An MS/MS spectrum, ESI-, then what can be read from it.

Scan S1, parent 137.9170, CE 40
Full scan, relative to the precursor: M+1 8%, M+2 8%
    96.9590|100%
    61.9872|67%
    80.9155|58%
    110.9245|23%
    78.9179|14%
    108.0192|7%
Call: Likely inorganic or metal-containing ion. Elutes at 437 s.

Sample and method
Organism: Homo sapiens
Mass spectrometer: Thermo Q Exactive HF-X Orbitrap
Preparation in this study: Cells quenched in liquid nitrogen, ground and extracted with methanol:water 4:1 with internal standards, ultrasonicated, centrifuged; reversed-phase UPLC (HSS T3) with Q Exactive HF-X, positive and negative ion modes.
Method: negative ion mode
Genotype: non-targeting control shRNA
Strain: SNU-668 Erastin-resistant
Material: gastric cancer cells
Sample: sample source: NC3
Study: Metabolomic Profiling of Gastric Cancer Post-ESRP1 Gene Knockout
